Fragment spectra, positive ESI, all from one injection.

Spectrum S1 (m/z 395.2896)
109.1040 ... 546
117.0701 ... 307 C9H9+
129.0694 ... 316 C10H9+
135.0828 ... 500
149.0582 ... 292 C9H9O2+
151.0754 ... 411 C9H11O2+
157.1012 ... 392 C12H13+
162.0928 ... 268
163.0779 ... 307
168.1008 ... 457 C9H14NO2+
171.1150 ... 368
175.0765 ... 590
175.1122 ... 640 C12H15O+
178.0477 ... 272
180.0983 ... 348
181.0997 ... 472 C14H13+
185.0954 ... 359 C13H13O+
203.1050 ... 274 C13H15O2+
245.1881 ... 877 C17H25O+
251.0810 ... 296
255.1723 ... 407
273.1844 ... 359
330.2405 ... 736 C21H32NO2+
331.2435 ... 348
359.2706 ... 819 C22H35N2O2+
360.2596 ... 677
377.2798 ... 999 C22H37N2O3+
378.2801 ... 374
-> Ion formula probably C22H39N2O4+. RT = 379 s

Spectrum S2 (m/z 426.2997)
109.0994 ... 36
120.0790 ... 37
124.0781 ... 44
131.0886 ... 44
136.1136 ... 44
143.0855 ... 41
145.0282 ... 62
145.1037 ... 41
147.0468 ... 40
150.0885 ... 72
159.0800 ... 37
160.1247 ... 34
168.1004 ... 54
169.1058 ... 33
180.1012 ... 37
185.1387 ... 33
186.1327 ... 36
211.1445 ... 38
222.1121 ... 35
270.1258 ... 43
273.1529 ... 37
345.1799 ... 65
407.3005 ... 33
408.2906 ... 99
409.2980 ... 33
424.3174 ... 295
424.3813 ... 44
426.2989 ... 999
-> Ion formula probably C27H40NO3+. RT = 387 s

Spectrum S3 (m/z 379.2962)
129.0709 ... 213
131.0869 ... 163
135.0811 ... 296 C9H11O+
137.1310 ... 203 C10H17+
143.0843 ... 186 C11H11+
147.0805 ... 654 C10H11O+
149.0959 ... 222 C10H13O+
151.0755 ... 318 C9H11O2+
157.0999 ... 285 C12H13+
161.0965 ... 310 C11H13O+
163.0752 ... 510 C10H11O2+
164.0751 ... 160
171.1152 ... 275 C13H15+
175.0746 ... 333 C11H11O2+
175.1114 ... 271 C12H15O+
185.0961 ... 231 C13H13O+
185.1303 ... 234
189.0900 ... 257 C12H13O2+
189.1274 ... 197 C13H17O+
227.1806 ... 197
245.1889 ... 389 C17H25O+
255.1741 ... 365
273.1849 ... 596
290.2126 ... 172 C18H28NO2+
344.2576 ... 807 C22H34NO2+
345.2647 ... 188 C22H35NO2+•
361.2835 ... 999 C22H37N2O2+
362.2859 ... 171
-> C22H39N2O3+; most likely C22H38N2O3 as [M+H]+. No structure assigned. RT = 388 s

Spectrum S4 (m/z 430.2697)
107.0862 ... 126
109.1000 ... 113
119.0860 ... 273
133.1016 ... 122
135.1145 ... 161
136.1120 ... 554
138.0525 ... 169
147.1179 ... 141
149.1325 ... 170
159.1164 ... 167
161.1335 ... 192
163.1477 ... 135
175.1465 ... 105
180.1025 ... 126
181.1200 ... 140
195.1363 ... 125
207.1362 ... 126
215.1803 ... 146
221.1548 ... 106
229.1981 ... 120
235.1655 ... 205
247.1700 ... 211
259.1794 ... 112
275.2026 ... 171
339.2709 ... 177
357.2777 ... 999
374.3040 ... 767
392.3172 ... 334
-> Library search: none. Formula: undetermined. Low-mass fragments fit 163.1477 C12H19+, 159.1164 C12H15+, 149.1325 C11H17+, 136.1120 C9H14N+, 133.1016 C10H13+, 119.0860 C9H11+, 107.0862 C8H11+. RT = 393 s

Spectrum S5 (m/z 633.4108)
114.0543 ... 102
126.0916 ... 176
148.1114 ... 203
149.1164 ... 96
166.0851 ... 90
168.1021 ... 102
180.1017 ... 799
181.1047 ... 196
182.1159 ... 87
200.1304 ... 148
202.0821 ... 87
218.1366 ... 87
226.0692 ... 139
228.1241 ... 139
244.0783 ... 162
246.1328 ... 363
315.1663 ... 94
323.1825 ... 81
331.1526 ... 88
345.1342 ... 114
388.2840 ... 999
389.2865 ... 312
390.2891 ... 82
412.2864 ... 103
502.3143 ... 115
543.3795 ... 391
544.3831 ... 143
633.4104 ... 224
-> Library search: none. Formula: undetermined. Low-mass fragments fit 148.1114 C10H14N+, 126.0916 C7H12NO+, 114.0543 C5H8NO2+. RT = 395 s

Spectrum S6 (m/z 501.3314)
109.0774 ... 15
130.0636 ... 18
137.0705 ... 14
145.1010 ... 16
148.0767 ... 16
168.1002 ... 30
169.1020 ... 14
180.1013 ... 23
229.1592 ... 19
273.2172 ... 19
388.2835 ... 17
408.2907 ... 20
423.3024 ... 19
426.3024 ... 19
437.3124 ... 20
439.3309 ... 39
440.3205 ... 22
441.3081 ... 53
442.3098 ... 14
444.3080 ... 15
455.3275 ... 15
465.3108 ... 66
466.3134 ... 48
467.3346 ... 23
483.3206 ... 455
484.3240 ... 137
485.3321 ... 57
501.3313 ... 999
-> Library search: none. Formula: undetermined. Precursor loses H2O to 483.3206, 2 H2O to 465.3108, C2H4O2 to 441.3081. RT = 385 s

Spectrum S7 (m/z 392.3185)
105.0697 ... 112 C8H9+
107.0858 ... 170 C8H11+
109.1012 ... 181 C8H13+
119.0858 ... 165 C9H11+
121.1012 ... 155 C9H13+
133.1014 ... 195 C10H13+
135.1167 ... 271 C10H15+
147.1166 ... 340 C11H15+
149.1322 ... 221 C11H17+
159.1168 ... 116 C12H15+
161.1321 ... 237 C12H17+
163.1481 ... 169 C12H19+
175.1479 ... 156 C13H19+
189.1635 ... 116 C14H21+
193.1217 ... 107 C12H17O2+
195.1377 ... 125 C12H19O2+
201.1637 ... 191 C15H21+
207.1385 ... 102 C13H19O2+
211.1477 ... 111 C16H19+
215.1791 ... 253 C16H23+
221.1526 ... 158 C14H21O2+
247.1690 ... 269 C16H23O2+
261.1850 ... 201 C17H25O2+
275.1997 ... 144 C18H27O2+
357.2797 ... 999 C24H37O2+
358.2825 ... 219
374.3058 ... 395 C24H40NO2+
375.3100 ... 104
-> Tentatively CC(CCC(=O)O)C1CCC2C3C(O)CC4CC(N)CCC4(C)C3CCC12C or a related isomer (C24H41NO3, [M+H]+). Class: Steroids and steroid derivatives. RT = 389 s.
Chance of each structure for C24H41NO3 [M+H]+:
CC(CCC(=O)O)C1CCC2C3C(O)CC4CC(N)CCC4(C)C3CCC12C, p=0.12
CC(CCC(=O)O)C1CCC2C3CCC4CC(N)CCC4(C)C3CC(O)C12C, p=0.08
other, p=0.80

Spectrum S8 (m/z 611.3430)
102.0702 ... 40
126.0925 ... 101
138.0951 ... 38
150.0903 ... 317 C9H12NO+
151.0927 ... 47
166.0845 ... 56
168.1019 ... 999 C9H14NO2+
169.1039 ... 99
180.1012 ... 762 C10H14NO2+
181.1058 ... 91
203.0849 ... 40
233.1643 ... 69 C14H21N2O+
245.1272 ... 40
273.1598 ... 57 C16H21N2O2+
275.1747 ... 350 C16H23N2O2+
276.1783 ... 141
287.1399 ... 250 C16H19N2O3+
288.1451 ... 80
293.1859 ... 409 C16H25N2O3+
294.1890 ... 121
301.1544 ... 582 C17H21N2O3+
301.2088 ... 48
302.1564 ... 212
303.1668 ... 67 C12H23N4O5+
305.1495 ... 192 C16H21N2O4+
306.1510 ... 108
393.3268 ... 61 C27H41N2+
593.3390 ... 50
-> C33H47N4O7+; most likely C33H46N4O7 as [M+H]+. No structure assigned. This scan alone may not settle the call. RT = 392 s

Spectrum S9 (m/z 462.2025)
126.0909 ... 62 C7H12NO+
130.0643 ... 999 C9H8N+
131.0678 ... 129
133.0680 ... 57
143.1016 ... 56
147.1156 ... 74 C11H15+
152.0690 ... 51
166.0893 ... 86
168.1017 ... 84 C9H14NO2+
169.0999 ... 61 C13H13+
180.1040 ... 114
197.1338 ... 47
206.0867 ... 50
227.1147 ... 89
238.1266 ... 56
255.1104 ... 93 C15H15N2O2+
256.1208 ... 59
273.1240 ... 554 C15H17N2O3+
299.2306 ... 63
315.1323 ... 81 C17H19N2O4+
316.0984 ... 65
333.1429 ... 388 C17H21N2O5+
334.1446 ... 102
344.2301 ... 48
345.1439 ... 85 C18H21N2O5+
402.1788 ... 80 C24H24N3O3+
425.2658 ... 48
459.2643 ... 50
-> Ion formula probably C26H28N3O5+. RT = 394 s

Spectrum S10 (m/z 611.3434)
108.0811 ... 103 C7H10N+
126.0908 ... 31
148.0753 ... 43 C9H10NO+
150.0910 ... 400 C9H12NO+
151.0943 ... 45
166.0861 ... 125 C9H12NO2+
167.0877 ... 25
168.1016 ... 999 C9H14NO2+
169.1048 ... 75
180.1015 ... 161 C10H14NO2+
181.1027 ... 14
194.0819 ... 18
233.1642 ... 72 C14H21N2O+
273.1586 ... 16
275.1748 ... 414 C16H23N2O2+
276.1765 ... 93
277.1524 ... 15
291.1688 ... 32
292.1740 ... 23
293.1856 ... 735 C16H25N2O3+
294.1885 ... 175
295.1936 ... 25
305.1510 ... 16
305.1838 ... 16
319.1648 ... 24
484.2434 ... 16
594.3378 ... 16
611.3489 ... 26 C33H47N4O7+ (precursor)
-> Ion formula probably C33H47N4O7+. Class: Tetrapyrroles and derivatives. RT = 385 s

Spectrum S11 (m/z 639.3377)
126.0924 ... 11
138.0917 ... 11
166.0847 ... 15
168.0656 ... 65 C8H10NO3+
180.1015 ... 999 C10H14NO2+
181.1041 ... 138
305.1851 ... 45 C17H25N2O3+
306.1859 ... 12
345.1800 ... 35
347.1592 ... 353 C18H23N2O5+
348.1617 ... 87
349.1661 ... 12
470.2628 ... 71 C26H36N3O5+
471.2660 ... 33
-> C34H47N4O8+; most likely C34H46N4O8 as [M+H]+. No structure assigned. Class: Tetrapyrroles and derivatives. RT = 380 s

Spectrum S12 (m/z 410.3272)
107.0856 ... 80 C8H11+
109.1007 ... 87 C8H13+
133.1010 ... 72 C10H13+
135.1167 ... 134 C10H15+
147.1159 ... 129 C11H15+
149.1329 ... 93 C11H17+
161.1319 ... 120 C12H17+
163.1481 ... 81 C12H19+
175.1464 ... 97 C13H19+
187.1471 ... 84 C14H19+
189.1644 ... 75 C14H21+
195.1372 ... 79 C12H19O2+
201.1632 ... 137 C15H21+
203.1798 ... 82 C15H23+
211.1480 ... 73 C16H19+
215.1796 ... 120 C16H23+
221.1538 ... 102 C14H21O2+
229.1954 ... 72
247.1689 ... 168
261.1848 ... 96
275.2005 ... 123
339.2697 ... 132 C24H35O+
357.2783 ... 999 C24H37O2+
358.2806 ... 269
374.3048 ... 673 C24H40NO2+
375.3100 ... 180
392.3138 ... 290 C24H42NO3+
393.3165 ... 83
-> Ion formula probably C24H44NO4+. This scan alone may not settle the call. RT = 390 s

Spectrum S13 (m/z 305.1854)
105.0701 ... 133 C8H9+
106.0650 ... 196 C7H8N+
108.0821 ... 172
119.0842 ... 179 C9H11+
120.0836 ... 153
126.0884 ... 170
135.1185 ... 126
144.0781 ... 146
147.1137 ... 120
148.0765 ... 412 C9H10NO+
150.0905 ... 999 C9H12NO+
159.1176 ... 119 C12H15+
166.0854 ... 212 C9H12NO2+
168.1005 ... 175 C9H14NO2+
180.1013 ... 584 C10H14NO2+
181.1040 ... 128
203.1784 ... 139 C15H23+
214.1082 ... 235 C13H14N2O+•
215.1195 ... 421
227.1159 ... 126 C14H15N2O+
229.1292 ... 158
230.1393 ... 325 C14H18N2O+•
231.1471 ... 171 C14H19N2O+
243.1496 ... 770 C15H19N2O+
244.1506 ... 352
245.1580 ... 141
257.1605 ... 123
303.1706 ... 474
-> C17H25N2O3+; most likely C17H24N2O3 as [M+H]+. No structure assigned. This scan alone may not settle the call. RT = 387 s

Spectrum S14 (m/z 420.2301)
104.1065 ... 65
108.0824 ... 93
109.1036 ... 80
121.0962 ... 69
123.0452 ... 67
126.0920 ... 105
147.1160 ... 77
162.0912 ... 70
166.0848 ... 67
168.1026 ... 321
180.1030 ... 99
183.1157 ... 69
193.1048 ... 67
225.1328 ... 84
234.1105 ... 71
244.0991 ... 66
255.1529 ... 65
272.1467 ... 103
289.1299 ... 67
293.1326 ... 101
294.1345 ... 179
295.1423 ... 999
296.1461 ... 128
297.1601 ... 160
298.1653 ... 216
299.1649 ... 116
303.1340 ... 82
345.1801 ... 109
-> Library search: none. Formula: undetermined. Low-mass fragments fit 168.1026 C9H14NO2+, 147.1160 C11H15+, 126.0920 C7H12NO+, 121.0962 C4H13N2O2+, 104.1065 C5H14NO+. RT = 397 s

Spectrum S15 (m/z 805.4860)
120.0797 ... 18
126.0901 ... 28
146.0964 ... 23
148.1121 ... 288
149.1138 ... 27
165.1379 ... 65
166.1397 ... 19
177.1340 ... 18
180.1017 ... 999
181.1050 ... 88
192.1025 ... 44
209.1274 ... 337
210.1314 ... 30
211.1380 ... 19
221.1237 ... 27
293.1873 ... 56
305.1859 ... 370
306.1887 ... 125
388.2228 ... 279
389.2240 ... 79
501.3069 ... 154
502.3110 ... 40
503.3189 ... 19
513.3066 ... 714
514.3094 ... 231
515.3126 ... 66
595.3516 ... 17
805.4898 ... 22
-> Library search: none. Formula: undetermined. Low-mass fragments fit 165.1379 C10H17N2+, 148.1121 C10H14N+. RT = 397 s

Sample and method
The study covers: Homo sapiens, Rattus norvegicus
MS platform: maXis
Preparation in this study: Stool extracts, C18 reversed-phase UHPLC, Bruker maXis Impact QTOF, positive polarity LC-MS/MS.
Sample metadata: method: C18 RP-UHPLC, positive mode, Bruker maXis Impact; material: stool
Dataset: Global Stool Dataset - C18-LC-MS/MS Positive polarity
Keywords: Stool
